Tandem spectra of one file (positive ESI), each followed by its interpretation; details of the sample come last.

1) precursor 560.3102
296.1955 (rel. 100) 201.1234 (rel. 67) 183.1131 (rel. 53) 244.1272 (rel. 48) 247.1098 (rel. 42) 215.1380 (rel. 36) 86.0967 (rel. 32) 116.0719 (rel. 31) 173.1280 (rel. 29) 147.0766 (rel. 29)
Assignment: Low-mass fragments fit 147.0766 C5H11N2O3+, 86.0967 C5H12N+. It comes off at 219 s.

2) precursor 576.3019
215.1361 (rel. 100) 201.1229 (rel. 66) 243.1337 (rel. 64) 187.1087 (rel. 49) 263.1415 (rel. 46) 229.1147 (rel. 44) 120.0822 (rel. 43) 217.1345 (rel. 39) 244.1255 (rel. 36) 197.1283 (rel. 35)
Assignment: C25H46N5O8S+; most likely C25H45N5O8S as [M+H]+. No structure assigned. Likely class: Carboxylic acids and derivatives. This scan alone may not settle the call. It comes off at 220 s.
Ranked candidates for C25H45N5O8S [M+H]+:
CSCCC(NC(=O)C(CC(C)C)NC(=O)C(CC(=O)O)NC(=O)C(NC(=O)C(N)C(C)C)C(C)C)C(=O)O (in silico) (7%)
CCC(C)C(NC(=O)C(CC(=O)O)NC(=O)C(NC(=O)C(N)C(C)C)C(C)C)C(=O)NC(CCSC)C(=O)O (in silico) (4%)
not listed (89%)
Peaks:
m/z 187.1087 C8H15N2O3+
m/z 197.1283 C10H17N2O2+
m/z 201.1229 C9H17N2O3+
m/z 217.1345 C13H17N2O+
m/z 229.1147 C5H17N4O6+
m/z 243.1337 C11H19N2O4+
m/z 244.1255 C5H18N5O6+
m/z 263.1415 C11H23N2O3S+

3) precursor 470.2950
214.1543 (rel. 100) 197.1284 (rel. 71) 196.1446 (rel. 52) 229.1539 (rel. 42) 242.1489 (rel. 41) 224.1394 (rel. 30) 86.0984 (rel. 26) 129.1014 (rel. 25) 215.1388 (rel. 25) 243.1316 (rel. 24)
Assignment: Tentative composition C22H40N5O6+. It comes off at 220 s.
Ranked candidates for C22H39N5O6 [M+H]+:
Gln-Leu-Leu-Pro, CC(C)CC(NC(=O)C(N)CCC(N)=O)C(=O)NC(CC(C)C)C(=O)N1CCCC1C(=O)O (17%)
not listed (83%)
Peaks:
m/z 196.1446 C10H18N3O+
m/z 197.1284 C10H17N2O2+
m/z 214.1543 C10H20N3O2+
m/z 215.1388 C10H19N2O3+
m/z 224.1394 C11H18N3O2+
m/z 229.1539 C11H21N2O3+
m/z 242.1489 C11H20N3O3+
m/z 243.1316 C9H17N5O3+•

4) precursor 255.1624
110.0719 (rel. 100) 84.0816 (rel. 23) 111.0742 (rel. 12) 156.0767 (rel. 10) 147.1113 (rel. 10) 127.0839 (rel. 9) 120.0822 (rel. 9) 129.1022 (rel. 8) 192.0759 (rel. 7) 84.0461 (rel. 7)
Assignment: Low-mass fragments fit 84.0816 C5H10N+. It comes off at 221 s.

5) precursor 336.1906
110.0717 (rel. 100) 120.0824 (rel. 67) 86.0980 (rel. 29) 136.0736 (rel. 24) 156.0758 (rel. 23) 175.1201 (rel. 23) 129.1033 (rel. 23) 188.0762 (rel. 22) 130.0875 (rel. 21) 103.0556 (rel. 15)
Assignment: Tentative composition C17H26N3O4+. It comes off at 221 s.
Ranked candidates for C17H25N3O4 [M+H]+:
CC(=O)NC(Cc1ccccc1)C(=O)NC(CCCCN)C(=O)O (7%)
Gly-Leu-Phe, CC(C)CC(NC(=O)CN)C(=O)NC(Cc1ccccc1)C(=O)O (5%)
Leu-Gly-Phe, CC(C)CC(N)C(=O)NCC(=O)NC(Cc1ccccc1)C(=O)O (5%)
Gly-Phe-Leu, CC(C)CC(NC(=O)C(Cc1ccccc1)NC(=O)CN)C(=O)O (3%)
Leu-Phe-Gly, CC(C)CC(N)C(=O)NC(Cc1ccccc1)C(=O)NCC(=O)O (3%)
not listed (77%)
Peaks:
m/z 110.0717 C5H8N3+
m/z 129.1033 C6H13N2O+

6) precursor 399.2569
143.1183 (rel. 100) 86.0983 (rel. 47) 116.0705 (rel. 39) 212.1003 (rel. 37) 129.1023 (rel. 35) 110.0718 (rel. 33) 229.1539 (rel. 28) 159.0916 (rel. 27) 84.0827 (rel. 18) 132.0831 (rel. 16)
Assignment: Low-mass fragments fit 159.0916 C10H11N2+, 143.1183 C7H15N2O+, 116.0705 C5H10NO2+. It comes off at 223 s.

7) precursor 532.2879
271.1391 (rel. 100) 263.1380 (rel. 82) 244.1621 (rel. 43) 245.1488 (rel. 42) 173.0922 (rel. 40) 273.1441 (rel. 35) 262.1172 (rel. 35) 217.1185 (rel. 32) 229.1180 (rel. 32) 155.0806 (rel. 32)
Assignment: Low-mass fragments fit 173.0922 C7H13N2O3+. It comes off at 223 s.

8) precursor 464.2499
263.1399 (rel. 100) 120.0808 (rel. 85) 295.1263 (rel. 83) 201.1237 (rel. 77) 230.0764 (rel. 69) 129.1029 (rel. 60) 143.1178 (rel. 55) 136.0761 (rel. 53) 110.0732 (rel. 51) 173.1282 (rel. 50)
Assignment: Low-mass fragments fit 136.0761 C8H10NO+, 129.1029 C6H13N2O+, 120.0808 C8H10N+. It comes off at 224 s.

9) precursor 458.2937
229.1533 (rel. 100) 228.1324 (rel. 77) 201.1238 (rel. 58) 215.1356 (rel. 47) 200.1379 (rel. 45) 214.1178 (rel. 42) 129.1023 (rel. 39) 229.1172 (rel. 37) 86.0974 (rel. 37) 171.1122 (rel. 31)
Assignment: Low-mass fragments fit 86.0974 C5H12N+. It comes off at 224 s.

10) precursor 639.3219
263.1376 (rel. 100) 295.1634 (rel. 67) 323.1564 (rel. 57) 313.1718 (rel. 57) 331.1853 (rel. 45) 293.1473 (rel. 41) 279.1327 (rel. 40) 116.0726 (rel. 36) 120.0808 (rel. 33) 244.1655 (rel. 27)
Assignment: Tentative composition C30H47N4O11+. It comes off at 224 s.
Ranked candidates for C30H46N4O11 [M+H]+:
CC(C)CC(NC(=O)C(NCC(=O)C(O)C(O)C(O)CO)C(C)O)C(=O)NC(Cc1ccccc1)C(=O)N1CCCC1C(=O)O (in silico) (14%)
not listed (86%)
Peaks:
m/z 120.0808 C8H10N+
m/z 244.1655 C11H22N3O3+
m/z 263.1376 C14H19N2O3+
m/z 279.1327 C14H19N2O4+
m/z 323.1564 C11H23N4O7+
m/z 331.1853 C15H27N2O6+

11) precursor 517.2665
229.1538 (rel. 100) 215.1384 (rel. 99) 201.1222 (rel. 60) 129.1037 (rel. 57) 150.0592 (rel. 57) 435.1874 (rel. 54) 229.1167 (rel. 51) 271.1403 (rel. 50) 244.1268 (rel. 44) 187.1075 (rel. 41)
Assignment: Not annotated. It comes off at 225 s.

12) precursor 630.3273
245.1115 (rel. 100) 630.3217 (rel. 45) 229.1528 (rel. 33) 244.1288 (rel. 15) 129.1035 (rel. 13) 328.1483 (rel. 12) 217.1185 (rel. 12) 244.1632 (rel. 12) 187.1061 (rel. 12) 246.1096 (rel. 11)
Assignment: Tentative composition C33H45N5NaO6+. This scan alone may not settle the call. It comes off at 227 s.
Peaks:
m/z 187.1061 C6H16N2NaO3+
m/z 217.1185 C9H17N2O4+
m/z 229.1528 C9H22N2NaO3+
m/z 244.1288 C10H18N3O4+
m/z 244.1632 C9H23N3NaO3+
m/z 245.1115 C8H18N2NaO5+
m/z 328.1483 C12H23N3NaO6+
m/z 630.3217 precursor

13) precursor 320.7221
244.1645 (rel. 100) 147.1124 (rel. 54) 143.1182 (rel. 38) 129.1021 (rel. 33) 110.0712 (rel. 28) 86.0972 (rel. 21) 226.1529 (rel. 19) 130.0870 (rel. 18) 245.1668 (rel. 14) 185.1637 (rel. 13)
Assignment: Low-mass fragments fit 110.0712 C5H8N3+, 86.0972 C5H12N+. It comes off at 228 s.

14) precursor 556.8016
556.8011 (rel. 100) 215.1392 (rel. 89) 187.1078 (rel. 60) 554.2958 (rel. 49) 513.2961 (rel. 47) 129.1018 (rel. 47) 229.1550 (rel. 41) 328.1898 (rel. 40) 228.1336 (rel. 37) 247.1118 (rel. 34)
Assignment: No confident match or formula. It comes off at 229 s.

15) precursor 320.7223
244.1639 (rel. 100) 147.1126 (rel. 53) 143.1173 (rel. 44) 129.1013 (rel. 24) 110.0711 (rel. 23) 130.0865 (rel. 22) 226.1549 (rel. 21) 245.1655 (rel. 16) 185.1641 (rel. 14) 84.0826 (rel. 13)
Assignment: Low-mass fragments fit 110.0711 C5H8N3+. It comes off at 230 s.

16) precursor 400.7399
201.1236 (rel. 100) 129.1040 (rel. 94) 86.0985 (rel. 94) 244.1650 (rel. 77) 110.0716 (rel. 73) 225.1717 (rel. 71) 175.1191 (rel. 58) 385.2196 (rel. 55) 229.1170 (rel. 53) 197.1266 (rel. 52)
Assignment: Unknown. It comes off at 230 s.

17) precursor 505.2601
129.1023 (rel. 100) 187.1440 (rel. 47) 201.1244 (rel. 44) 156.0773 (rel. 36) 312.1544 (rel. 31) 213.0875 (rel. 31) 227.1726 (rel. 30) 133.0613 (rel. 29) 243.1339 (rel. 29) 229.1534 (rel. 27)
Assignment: Unknown. It comes off at 230 s.

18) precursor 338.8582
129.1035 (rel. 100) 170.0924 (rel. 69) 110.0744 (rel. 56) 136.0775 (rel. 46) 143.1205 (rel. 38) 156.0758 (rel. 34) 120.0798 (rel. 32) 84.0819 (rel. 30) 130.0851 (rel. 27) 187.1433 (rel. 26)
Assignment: Not annotated. It comes off at 232 s.

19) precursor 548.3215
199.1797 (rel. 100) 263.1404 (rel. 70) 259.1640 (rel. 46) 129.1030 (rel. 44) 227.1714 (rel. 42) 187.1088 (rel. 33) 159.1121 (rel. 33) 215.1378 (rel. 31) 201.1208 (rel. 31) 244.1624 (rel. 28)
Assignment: Low-mass fragments fit 129.1030 C6H13N2O+. It comes off at 233 s.

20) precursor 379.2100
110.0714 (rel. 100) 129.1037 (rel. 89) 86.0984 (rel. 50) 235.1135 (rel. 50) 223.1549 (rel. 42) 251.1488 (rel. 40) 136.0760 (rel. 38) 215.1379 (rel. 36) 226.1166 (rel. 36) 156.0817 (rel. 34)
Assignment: Low-mass fragments fit 156.0817 C11H10N+, 136.0760 C8H10NO+. It comes off at 234 s.

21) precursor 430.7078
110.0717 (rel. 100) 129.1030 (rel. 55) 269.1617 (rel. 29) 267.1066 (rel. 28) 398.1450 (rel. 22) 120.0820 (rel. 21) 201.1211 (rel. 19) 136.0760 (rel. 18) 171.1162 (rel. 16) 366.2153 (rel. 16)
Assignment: Low-mass fragments fit 171.1162 C13H15+, 136.0760 C8H10NO+, 129.1030 C6H13N2O+. It comes off at 234 s.

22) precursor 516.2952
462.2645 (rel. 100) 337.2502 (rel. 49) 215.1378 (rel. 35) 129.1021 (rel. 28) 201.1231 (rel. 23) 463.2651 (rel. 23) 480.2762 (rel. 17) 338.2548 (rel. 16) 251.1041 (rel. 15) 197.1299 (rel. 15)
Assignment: Ion formula C26H46NO7S+; adduct and structure open. It comes off at 235 s.

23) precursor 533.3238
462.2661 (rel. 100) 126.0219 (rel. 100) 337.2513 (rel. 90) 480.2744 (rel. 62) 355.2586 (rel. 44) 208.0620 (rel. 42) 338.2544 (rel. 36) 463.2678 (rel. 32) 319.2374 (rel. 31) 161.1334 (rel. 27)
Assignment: [M+NH4]+ of C26H45NO7S; best candidate, uncertain: taurohyocholic acid, CC(CCC(=O)NCCS(=O)(=O)O)C1CCC2C3C(O)C(O)C4CC(O)CCC4(C)C3CCC12C. Likely class: Steroids and steroid derivatives. It comes off at 240 s.
Ranked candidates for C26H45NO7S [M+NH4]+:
taurohyocholic acid, CC(CCC(=O)NCCS(=O)(=O)O)C1CCC2C3C(O)C(O)C4CC(O)CCC4(C)C3CCC12C (67%)
CC(CCC(=O)NCCS(=O)(=O)O)C1CCC2C3(O)CCC4CC(O)CCC4(C)C3CC(O)C12C (5%)
not listed (28%)
Peaks:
m/z 126.0219 C2H8NO3S+
m/z 161.1334 C12H17+
m/z 319.2374 C19H31N2O2+
m/z 355.2586 C19H35N2O4+
m/z 462.2661 C26H40NO4S+ loss of H9NO3

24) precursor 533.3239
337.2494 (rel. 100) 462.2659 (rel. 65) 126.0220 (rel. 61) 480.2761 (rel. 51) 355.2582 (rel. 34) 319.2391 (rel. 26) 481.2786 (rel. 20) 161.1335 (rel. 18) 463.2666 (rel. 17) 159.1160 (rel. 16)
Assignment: [M+NH4]+ of C26H45NO7S; best candidate, uncertain: taurohyocholic acid, CC(CCC(=O)NCCS(=O)(=O)O)C1CCC2C3C(O)C(O)C4CC(O)CCC4(C)C3CCC12C. Likely class: Steroids and steroid derivatives. It comes off at 241 s.
Ranked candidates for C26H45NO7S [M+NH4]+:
taurohyocholic acid, CC(CCC(=O)NCCS(=O)(=O)O)C1CCC2C3C(O)C(O)C4CC(O)CCC4(C)C3CCC12C (66%)
CC(CCC(=O)NCCS(=O)(=O)O)C1CCC2C3(O)CCC4CC(O)CCC4(C)C3CC(O)C12C (5%)
not listed (29%)
Peaks:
m/z 126.0220 C2H8NO3S+
m/z 159.1160 C12H15+
m/z 161.1335 C12H17+
m/z 319.2391 C19H31N2O2+
m/z 337.2494 C19H33N2O3+
m/z 355.2582 C19H35N2O4+
m/z 462.2659 C26H40NO4S+ loss of H9NO3
m/z 480.2761 C26H42NO5S+ loss of 2 H2O + NH3

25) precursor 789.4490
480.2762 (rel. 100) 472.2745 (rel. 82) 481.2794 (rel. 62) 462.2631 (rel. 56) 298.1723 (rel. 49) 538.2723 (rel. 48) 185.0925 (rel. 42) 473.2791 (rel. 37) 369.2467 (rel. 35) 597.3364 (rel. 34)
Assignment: C38H61N8O10+; most likely C38H60N8O10 as [M+H]+. No structure assigned. Likely class: Polypeptides. This scan alone may not settle the call. It comes off at 251 s.
Peaks:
m/z 185.0925 C8H13N2O3+
m/z 298.1723 C9H24N5O6+

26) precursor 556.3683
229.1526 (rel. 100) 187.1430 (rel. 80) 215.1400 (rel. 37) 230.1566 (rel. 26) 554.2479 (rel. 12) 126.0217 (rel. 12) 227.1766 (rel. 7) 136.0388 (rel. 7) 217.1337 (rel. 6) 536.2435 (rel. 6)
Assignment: Tentative composition C27H50N5O7+. It comes off at 254 s.
Ranked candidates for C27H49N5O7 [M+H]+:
CCC(C)C(NC(=O)C(N)C(C)O)C(=O)NC(C(=O)N1CCCC1C(=O)NC(CC(C)C)C(=O)O)C(C)CC (in silico) (9%)
CCCC(O)CC(=O)NC(CC(C)C)C(=O)NC(CCN)C(=O)N1CCCC1C(=O)NC(CC(C)C)C(=O)O (in silico) (3%)
not listed (88%)
Peaks:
m/z 136.0388 C7H6NO2+
m/z 215.1400 C10H19N2O3+
m/z 217.1337 C13H17N2O+
m/z 227.1766 C12H23N2O2+

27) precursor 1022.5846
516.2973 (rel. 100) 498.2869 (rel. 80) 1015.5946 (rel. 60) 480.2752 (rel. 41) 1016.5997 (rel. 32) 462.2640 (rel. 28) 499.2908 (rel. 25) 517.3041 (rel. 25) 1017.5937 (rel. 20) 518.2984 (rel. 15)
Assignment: Tentative composition C52H90N2NaO12S2+. What was isolated is the M+1 isotope of that ion. It comes off at 264 s.

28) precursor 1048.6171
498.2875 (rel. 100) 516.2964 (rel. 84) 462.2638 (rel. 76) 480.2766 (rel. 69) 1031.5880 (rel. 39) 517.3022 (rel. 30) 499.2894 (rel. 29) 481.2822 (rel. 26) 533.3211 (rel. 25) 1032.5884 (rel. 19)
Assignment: Tentative composition C52H94N3O14S2+. This ion alone may not settle the call. It comes off at 265 s.
Peaks:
m/z 1031.5880 C52H91N2O14S2+ loss of NH3

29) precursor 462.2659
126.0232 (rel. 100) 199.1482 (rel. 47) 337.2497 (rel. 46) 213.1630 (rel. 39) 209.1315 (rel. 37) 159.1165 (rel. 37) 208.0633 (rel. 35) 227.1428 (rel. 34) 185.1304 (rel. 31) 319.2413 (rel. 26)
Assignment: Tentative composition C26H40NO4S+. It comes off at 266 s.
Peaks:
m/z 159.1165 C12H15+
m/z 199.1482 C15H19+
m/z 208.0633 C7H14NO4S+
m/z 209.1315 C16H17+
m/z 213.1630 C16H21+
m/z 227.1428 C16H19O+
m/z 319.2413 C24H31+

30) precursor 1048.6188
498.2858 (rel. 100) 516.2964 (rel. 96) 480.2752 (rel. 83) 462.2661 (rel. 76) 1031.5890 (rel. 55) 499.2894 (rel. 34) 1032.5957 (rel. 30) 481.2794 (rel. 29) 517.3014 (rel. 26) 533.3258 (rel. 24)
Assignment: Tentative composition C52H94N3O14S2+. This ion alone may not settle the call. It comes off at 266 s.
Peaks:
m/z 1031.5890 C52H91N2O14S2+ loss of NH3
m/z 1032.5957 C52H92N2O14S2+•

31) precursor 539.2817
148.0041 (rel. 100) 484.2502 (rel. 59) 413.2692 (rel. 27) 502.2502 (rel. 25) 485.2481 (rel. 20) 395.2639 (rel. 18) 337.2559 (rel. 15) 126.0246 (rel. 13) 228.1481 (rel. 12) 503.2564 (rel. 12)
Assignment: [M+Na]+ of C26H45NO7S; probably Taurocholic acid, CC(CCC(=O)NCCS(=O)(=O)O)C1CCC2C3C(O)CC4CC(O)CCC4(C)C3CC(O)C12C or a near isomer. Likely class: Steroids and steroid derivatives. What was isolated is the M+1 isotope of that ion. It comes off at 270 s.

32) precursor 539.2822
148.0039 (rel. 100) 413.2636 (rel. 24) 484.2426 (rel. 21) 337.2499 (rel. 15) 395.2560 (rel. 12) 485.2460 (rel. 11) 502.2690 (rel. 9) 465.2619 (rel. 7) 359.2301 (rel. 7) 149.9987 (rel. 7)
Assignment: [M+Na]+ of C26H45NO7S; probably Taurocholic acid, CC(CCC(=O)NCCS(=O)(=O)O)C1CCC2C3C(O)CC4CC(O)CCC4(C)C3CC(O)C12C or a near isomer. Likely class: Steroids and steroid derivatives. What was isolated is the M+1 isotope of that ion. It comes off at 281 s.

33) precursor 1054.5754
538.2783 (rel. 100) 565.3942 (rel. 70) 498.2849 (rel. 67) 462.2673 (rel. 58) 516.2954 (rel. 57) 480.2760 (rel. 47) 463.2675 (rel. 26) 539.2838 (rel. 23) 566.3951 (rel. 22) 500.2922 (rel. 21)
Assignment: Ion formula C52H90N2NaO14S2+; adduct and structure open. What was isolated is the M+1 isotope of that ion. It comes off at 281 s.

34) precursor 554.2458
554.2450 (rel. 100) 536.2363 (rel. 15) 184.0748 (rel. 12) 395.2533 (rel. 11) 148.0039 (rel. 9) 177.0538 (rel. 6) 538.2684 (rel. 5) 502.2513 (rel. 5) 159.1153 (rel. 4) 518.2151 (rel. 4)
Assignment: Mass differences fit H2O to 536.2363. Tentative formulas, best first: C27H37N3NaO8+ (69% of fragment height). It comes off at 283 s.

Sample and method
Source: Mus musculus
Acquired on: maXis 4G
Material: jejunum
Treatment: glycocholic acid gavage
Extract: methanol-water (7:3)
Project: Bile acids gavage experiment
Tags: bile acids, mice
